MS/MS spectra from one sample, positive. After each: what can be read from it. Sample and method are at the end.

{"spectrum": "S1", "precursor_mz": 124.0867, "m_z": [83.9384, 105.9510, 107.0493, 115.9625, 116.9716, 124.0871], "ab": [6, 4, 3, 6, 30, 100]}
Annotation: Ion formula probably C6H10N3+. RT 7.9 min.

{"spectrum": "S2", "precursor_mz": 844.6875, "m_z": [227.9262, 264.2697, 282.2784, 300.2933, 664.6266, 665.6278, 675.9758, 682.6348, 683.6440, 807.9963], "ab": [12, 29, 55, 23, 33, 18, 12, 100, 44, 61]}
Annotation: Likely the lipid HexCer 42:1;O4 (C48H93NO10, [M+H]+). RT 7.9 min.
Annotated peaks: 682.6348 = C42H84NO5+ | 665.6278 = C46H81O2+ | 664.6266 = C42H82NO4+ | 282.2784 = C18H36NO+ | 264.2697 = C18H34N+

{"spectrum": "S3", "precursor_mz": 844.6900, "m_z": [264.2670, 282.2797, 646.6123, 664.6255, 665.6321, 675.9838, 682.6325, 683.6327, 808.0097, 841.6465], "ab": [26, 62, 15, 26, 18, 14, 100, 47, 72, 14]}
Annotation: Ion C48H94NO10+, likely [M+H]+ of C48H93NO10; structure open. Class: Sphingolipids. RT 7.9 min.
Annotated peaks: 683.6327 = C46H83O3+ | 682.6325 = C42H84NO5+ | 664.6255 = C42H82NO4+ | 646.6123 = C42H80NO3+ | 282.2797 = C18H36NO+ | 264.2670 = C18H34N+

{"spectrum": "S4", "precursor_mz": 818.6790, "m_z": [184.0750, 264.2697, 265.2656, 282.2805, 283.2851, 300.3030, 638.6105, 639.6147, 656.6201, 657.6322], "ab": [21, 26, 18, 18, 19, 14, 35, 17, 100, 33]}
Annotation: Ion C46H92NO10+, likely [M+H]+ of C46H91NO10; structure open. A better scan would help confirm this. RT 7.9 min.
Annotated peaks: 656.6201 = C40H82NO5+ | 638.6105 = C40H80NO4+ | 282.2805 = C18H36NO+ | 264.2697 = C18H34N+ | 184.0750 = C12H10NO+

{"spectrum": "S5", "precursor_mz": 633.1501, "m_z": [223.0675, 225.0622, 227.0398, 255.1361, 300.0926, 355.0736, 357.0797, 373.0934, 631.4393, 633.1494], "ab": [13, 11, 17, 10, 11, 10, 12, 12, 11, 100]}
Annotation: Ion formula probably C33H31Cl2N4O3S+. A better scan would help confirm this. RT 7.9 min.
Annotated peaks: 633.1494 = precursor | 255.1361 = C12H20ClN4+ | 225.0622 = C14H11NS+• | 223.0675 = C8H16ClN2OS+

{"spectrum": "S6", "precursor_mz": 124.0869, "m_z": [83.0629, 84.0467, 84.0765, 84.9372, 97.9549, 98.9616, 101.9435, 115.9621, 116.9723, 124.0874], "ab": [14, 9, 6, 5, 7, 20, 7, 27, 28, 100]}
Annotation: Ion formula probably C6H10N3+. A better scan would help confirm this. RT 7.9 min.

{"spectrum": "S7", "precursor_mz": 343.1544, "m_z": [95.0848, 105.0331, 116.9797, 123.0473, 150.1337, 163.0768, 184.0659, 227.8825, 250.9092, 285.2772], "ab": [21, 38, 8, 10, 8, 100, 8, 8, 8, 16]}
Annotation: [M+H]+ of C20H22O5, probably Di(propylene glycol) dibenzoate, CC(COCC(C)OC(=O)c1ccccc1)OC(=O)c1ccccc1. RT 7.9 min.
Annotated peaks: 163.0768 = C10H11O2+ (piece *CC(C)OC(=O)c1ccccc1) | 105.0331 = C7H5O+ benzoyl | 95.0848 = C7H11+
Chance of each structure for C20H22O5 [M+H]+: Di(propylene glycol) dibenzoate, CC(COCC(C)OC(=O)c1ccccc1)OC(=O)c1ccccc1 0.72 | 3-(3-benzoyloxypropoxy)propyl benzoate, O=C(OCCCOCCCOC(=O)c1ccccc1)c1ccccc1 0.12 | 2-(2-benzoyloxypropoxy)propyl benzoate, CC(COC(=O)c1ccccc1)OCC(C)OC(=O)c1ccccc1 0.11 | none of these 0.05

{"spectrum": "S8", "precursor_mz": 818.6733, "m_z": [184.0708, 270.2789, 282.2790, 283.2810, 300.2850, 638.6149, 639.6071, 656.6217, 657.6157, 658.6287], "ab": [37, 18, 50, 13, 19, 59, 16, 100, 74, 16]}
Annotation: Neutral losses: C6H10O5 to 656.6217. RT 7.9 min.

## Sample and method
Acquired on: maXis
Sample metadata: run type: blank
Study: CMI - UVA Fecal Metabolomics 10.11.2018
